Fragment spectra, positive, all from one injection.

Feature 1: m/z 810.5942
86.0952;7 C5H12N+,
93.0675;4,
95.0841;5,
121.0971;4,
146.9821;30,
147.9873;4,
183.8406;4,
184.0736;100 C5H15NO4P+,
184.8918;4,
185.0792;6,
187.1124;4,
239.1181;4,
295.2212;4,
495.3172;4,
552.3124;4,
603.5280;12,
604.5366;5,
605.5294;4,
625.5162;12,
626.5237;8 C37H73NO4P+ loss of C9H12O4,
627.5261;5,
628.5455;4,
749.4996;10,
750.5168;8,
751.5294;4 C43H76O8P+ loss of C3H9N,
753.5046;4,
808.5790;17,
810.5903;16 C46H85NO8P+ precursor
-> Ion C46H85NO8P+, likely [M+H]+ of C46H84NO8P; structure open. Likely class: Glycerophospholipids. Eluted at 5.0 min.

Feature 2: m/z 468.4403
81.0579;5,
81.0705;6 C6H9+,
84.0762;5,
88.0722;5,
95.0841;5,
97.0888;5,
102.0907;18 C5H12NO+,
109.0985;4,
112.0742;7,
123.1166;8 C9H15+,
128.1083;7,
150.0537;4,
184.1702;7 C11H22NO+,
185.1711;3,
267.2639;4,
311.2947;39 C20H39O2+ loss of C9H19NO,
312.2971;19,
328.3210;25 C20H42NO2+ loss of C9H16O,
329.3308;3,
333.0726;5,
368.2894;3,
368.3502;100 C23H46NO2+ loss of C6H12O,
369.3555;31,
370.3480;8 C26H44N+ loss of C3H14O3,
394.3664;4,
412.3762;5 C25H50NO3+ loss of C4H8,
465.2612;4,
468.4385;29 C29H58NO3+ precursor
-> Tentatively CCCCCCCCCCCCCCCCCC(=O)OCCN1C(C)(C)CC(O)CC1(C)C or a related isomer (C29H57NO3, [M+H]+). Likely class: Fatty Acyls. Eluted at 5.1 min.
Candidates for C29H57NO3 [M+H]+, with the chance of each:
  37% CCCCCCCCCCCCCCCCCC(=O)OCCN1C(C)(C)CC(O)CC1(C)C
  63% other

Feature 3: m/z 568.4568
97.0634;7,
102.0914;19 C5H12NO+,
123.1153;22,
147.1190;6,
156.0475;7,
184.0739;5,
271.2048;7 C19H27O+,
311.2942;37 C20H39O2+,
368.3530;100 C23H46NO2+,
369.3532;27,
370.3022;5,
372.1894;5,
375.3022;6,
394.3721;14,
420.2269;6,
490.0116;4,
504.3418;6,
523.3817;7,
568.4526;12 C33H62NO6+ precursor
-> Ion C33H62NO6+, likely [M+H]+ of C33H61NO6; structure open. This scan alone may not settle the call. Eluted at 5.2 min.
Candidates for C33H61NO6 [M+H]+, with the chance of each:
  18% CCCCCCCCCCCCCCCCCC(=O)OCCN1C(C)(C)CC(OC(=O)CCC(=O)O)CC1(C)C (in silico)
  82% other

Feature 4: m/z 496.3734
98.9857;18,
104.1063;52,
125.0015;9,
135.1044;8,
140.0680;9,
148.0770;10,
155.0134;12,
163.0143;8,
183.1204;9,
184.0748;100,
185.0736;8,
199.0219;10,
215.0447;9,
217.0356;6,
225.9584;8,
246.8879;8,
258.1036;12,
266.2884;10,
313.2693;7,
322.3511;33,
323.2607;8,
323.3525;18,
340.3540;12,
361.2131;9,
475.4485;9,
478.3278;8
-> Ion formula C25H55NO6P+; adduct and structure open. This scan alone may not settle the call. Eluted at 5.3 min.

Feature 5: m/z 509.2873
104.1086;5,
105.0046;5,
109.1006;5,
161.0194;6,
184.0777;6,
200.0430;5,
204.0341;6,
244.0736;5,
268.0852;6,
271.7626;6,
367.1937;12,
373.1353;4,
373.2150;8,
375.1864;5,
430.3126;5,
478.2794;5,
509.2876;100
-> Ion formula probably C29H42NaO6+. This scan alone may not settle the call. Eluted at 5.4 min.

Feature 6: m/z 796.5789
86.0949;8,
123.0863;7,
133.0867;7,
144.0578;9,
146.9817;31,
156.0052;8 C2H7NO5P+,
179.1376;9,
184.0736;100 C5H15NO4P+,
185.0800;17 C9H13O4+,
187.1114;8 C13H15O+,
189.1244;7,
221.1558;11,
271.2474;10,
455.3146;7 C22H48O7P+,
478.3344;7,
478.4493;9,
570.7915;10,
578.5297;11,
599.4973;11,
613.5062;12,
614.5126;8 C39H68NO4+ loss of C6H15O4P,
628.5402;7,
723.4909;13 C41H72O8P+ loss of C4H11N,
724.4894;7 C40H71NO8P+ loss of C5H12,
736.5861;7,
737.5005;8,
782.5757;13,
796.5809;13 C45H83NO8P+ precursor
-> Ion formula probably C45H83NO8P+. Eluted at 5.6 min.

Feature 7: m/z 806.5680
86.0984;4,
91.0556;4,
109.1027;3,
121.0708;4,
124.9989;6 C2H6O4P+,
138.0601;3,
146.9838;31 C4H4O4P+,
163.9079;4,
164.9881;6,
166.0642;3,
184.0728;100 C5H15NO4P+,
185.0800;11 C9H13O4+,
203.1770;4,
313.2906;4,
314.2799;3,
489.2464;4,
526.3333;4,
603.5345;11 C39H71O4+,
605.5668;4,
621.4808;3,
625.5188;16,
626.5192;8,
627.5175;4,
749.5036;5,
750.5082;7 C42H73NO8P+ loss of C4H8,
751.5323;4,
804.5349;5
-> Ion C46H81NO8P+, likely [M+H]+ of C46H80NO8P; structure open. Likely class: Glycerophospholipids. Eluted at 5.9 min.

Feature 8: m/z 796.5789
85.0943;6,
86.0938;9,
104.1061;5 C5H14NO+,
117.0920;5 C6H13O2+,
125.0984;5,
137.1352;6,
146.9812;30,
184.0738;100 C5H15NO4P+,
185.0786;15,
186.0751;5 C8H12NO4+,
254.1943;5,
315.1951;6,
324.1422;7,
349.2632;5,
375.1712;5,
377.2686;5 C23H37O4+,
455.2512;5,
467.2548;7 C25H40O6P+,
591.5369;7,
592.5412;8,
613.5181;13 C40H69O4+ loss of C5H14NO4P,
737.5020;10,
738.5003;5,
739.5211;6 C42H76O8P+ loss of C3H7N,
745.4254;5,
782.5672;7 C44H81NO8P+ loss of CH2,
783.5630;6,
796.5737;14
-> Ion formula probably C45H83NO8P+. Eluted at 6.1 min.

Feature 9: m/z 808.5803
125.0001;3,
146.9819;32 C2H5NaO4P+,
164.9939;4,
184.0735;100,
185.0753;8,
603.5407;6,
604.5408;3,
605.5508;3,
625.5142;8,
626.5236;4,
627.5300;6,
749.5097;10 C41H75NaO8P+ loss of C3H9N,
750.5090;5 C40H74NNaO8P+ loss of C4H10,
751.5262;6 C41H77NaO8P+ loss of C3H7N,
752.5240;3,
806.5655;3,
808.5824;8 C44H84NNaO8P+ precursor
-> Ion formula probably C44H84NNaO8P+. Likely class: Glycerophospholipids. This scan alone may not settle the call. Eluted at 6.1 min.

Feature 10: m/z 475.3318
202.1231;4,
215.1305;5,
228.1389;7 C15H18NO+,
242.1555;10 C16H20NO+,
243.1602;8,
258.1857;100 C17H24NO+,
259.1884;18,
275.1518;10
-> Ion formula probably C31H43N2O2+. This scan alone may not settle the call. Eluted at 6.7 min.

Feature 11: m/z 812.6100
86.0995;5,
96.0693;5,
111.1171;6 C8H15+,
119.0829;6,
124.9952;5,
146.9811;22,
149.0966;5 C10H13O+,
165.0931;5,
171.1035;5,
184.0739;100 C5H15NO4P+,
185.0788;7,
186.1212;6,
198.0876;5 C6H17NO4P+,
208.0011;5 C5H7NO6P+,
222.0155;8 C6H9NO6P+,
224.1720;8,
263.2006;5 C17H27O2+,
315.2021;5,
626.5964;5,
627.5244;14 C40H69NO4+•,
628.5291;6,
751.4879;6,
751.5331;6,
752.5561;10 C43H79NO7P+ loss of C3H8O,
809.5419;7,
809.5878;6,
810.5920;9,
812.6177;10 C46H87NO8P+ precursor
-> Ion C46H87NO8P+, likely [M+H]+ of C46H86NO8P; structure open. Likely class: Glycerophospholipids. This scan alone may not settle the call. Eluted at 6.7 min.

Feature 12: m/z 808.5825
61.0898;6,
86.0950;6,
97.1027;5,
146.9805;25,
147.0104;6,
157.0692;5,
164.1529;5,
184.0733;100 C5H15NO4P+,
185.0746;12,
261.0663;5 C14H14O3P+,
265.2576;5,
393.3259;5,
493.2635;5,
603.5198;6,
604.5465;5,
605.5450;6,
608.4213;5,
614.9223;5,
625.5031;10,
626.5224;8 C37H73NO4P+ loss of C9H10O4,
626.5817;5,
627.5221;6,
669.5961;5,
749.5037;14,
750.5030;6 C42H73NO8P+ loss of C4H10,
751.5203;8,
805.5804;7,
808.5759;10 C46H83NO8P+ precursor
-> Ion C46H83NO8P+, likely [M+H]+ of C46H82NO8P; structure open. Likely class: Glycerophospholipids. Eluted at 6.8 min.

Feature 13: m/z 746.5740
77.0374;8 C6H5+,
107.0865;10 C8H11+,
109.1008;8 C8H13+,
121.0951;11,
164.0102;9 C4H7NO4P+,
165.0984;7,
166.0978;8,
167.1415;7,
172.1651;7,
184.0741;100,
184.1219;15,
265.2496;8,
308.2845;6,
352.2024;8 C19H31NO3P+,
415.2214;8,
431.1812;9,
447.2882;6 C23H44O6P+,
527.3388;6,
605.5529;16 C39H73O4+ loss of C2H8NO4P,
606.5530;17,
610.3937;10,
728.5540;8 C41H79NO7P+ loss of H2O,
743.4993;7,
744.5399;5
-> Ion formula probably C41H81NO8P+. Likely class: Glycerophospholipids. Eluted at 7.0 min.

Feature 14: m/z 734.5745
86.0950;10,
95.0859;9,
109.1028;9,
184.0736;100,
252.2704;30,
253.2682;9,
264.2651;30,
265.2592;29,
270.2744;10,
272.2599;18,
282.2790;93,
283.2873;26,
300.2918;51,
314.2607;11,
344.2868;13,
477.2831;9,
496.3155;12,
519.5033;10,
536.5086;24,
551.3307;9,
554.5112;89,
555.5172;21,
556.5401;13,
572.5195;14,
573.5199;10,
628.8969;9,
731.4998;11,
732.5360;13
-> Neutral losses: C6H10O5 to 572.5195, C6H12O6 to 554.5112. Small ions: 95.0859 C7H11+. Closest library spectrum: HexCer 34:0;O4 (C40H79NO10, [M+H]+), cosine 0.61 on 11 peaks; too weak to name it. Eluted at 7.0 min.

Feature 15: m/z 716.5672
131.0730;6,
135.1209;6,
142.1215;5 C8H16NO+,
147.1217;6,
164.9222;14,
198.1888;6,
215.1649;5 C12H23O3+,
232.9089;12,
247.2478;8,
252.2712;27,
253.1671;5,
253.2734;7,
264.2692;100 C18H34N+,
265.2712;19,
282.2810;17 C18H36NO+,
300.8980;5,
314.2700;6 C18H36NO3+,
451.2539;5,
461.1855;6,
506.4963;10 C33H64NO2+,
518.4915;11 C34H64NO2+ loss of C6H14O7,
519.4960;7,
520.4940;7,
520.5226;8,
521.4998;7,
536.4999;13 C34H66NO3+ loss of C6H12O6,
537.5107;6,
698.5385;5
-> Ion C40H78NO9+, likely [M+H]+ of C40H77NO9; structure open. Likely class: Sphingolipids. This scan alone may not settle the call. Eluted at 7.4 min.

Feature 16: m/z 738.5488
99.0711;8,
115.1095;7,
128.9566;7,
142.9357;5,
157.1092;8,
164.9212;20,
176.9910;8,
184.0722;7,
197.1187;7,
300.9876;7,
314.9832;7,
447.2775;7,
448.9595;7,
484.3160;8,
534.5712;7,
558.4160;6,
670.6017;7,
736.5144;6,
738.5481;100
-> Ion formula probably C42H77NO7P+. This scan alone may not settle the call. Eluted at 7.4 min.

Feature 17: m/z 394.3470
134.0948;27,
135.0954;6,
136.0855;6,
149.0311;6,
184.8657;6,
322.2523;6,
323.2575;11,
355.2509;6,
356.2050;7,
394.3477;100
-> Ion formula C28H44N+; adduct and structure open. This scan alone may not settle the call. Eluted at 7.4 min.

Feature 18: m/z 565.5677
111.0122;9,
111.1151;10,
133.0887;8,
142.9324;8,
155.1087;8,
158.9632;11,
164.8962;8,
164.9197;35,
180.8720;8,
223.1535;8,
226.9515;8,
230.1175;9,
262.3066;10,
264.2544;13,
282.2780;76 C18H36NO+,
283.2835;20,
292.3135;13,
299.3062;15 C18H39N2O+,
309.3235;13,
310.3107;100 C20H40NO+,
311.2832;14,
311.3233;8,
311.7821;8,
327.3503;15,
352.7965;8,
386.1938;9,
487.3152;9,
547.5404;8
-> Tentatively N-[2-(hexadecanoylamino)ethyl]octadecanamide, CCCCCCCCCCCCCCCCCC(=O)NCCNC(=O)CCCCCCCCCCCCCCC or a related isomer (C36H72N2O2, [M+H]+). This scan alone may not settle the call. Eluted at 7.4 min.
Candidates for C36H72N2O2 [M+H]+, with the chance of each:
  69% N-[2-(hexadecanoylamino)ethyl]octadecanamide, CCCCCCCCCCCCCCCCCC(=O)NCCNC(=O)CCCCCCCCCCCCCCC
  31% other

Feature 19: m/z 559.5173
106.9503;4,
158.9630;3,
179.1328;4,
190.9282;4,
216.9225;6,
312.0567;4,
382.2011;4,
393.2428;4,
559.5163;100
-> Ion formula probably C34H68N2NaO2+. This ion alone may not settle the call. Eluted at 7.5 min.

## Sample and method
Source: Mus musculus
Instrument: impact
Genotype: ApoE knockout
Material: feces
Dataset: ApoE-Knockout Mice Hypoxia Antibiotics
MassIVE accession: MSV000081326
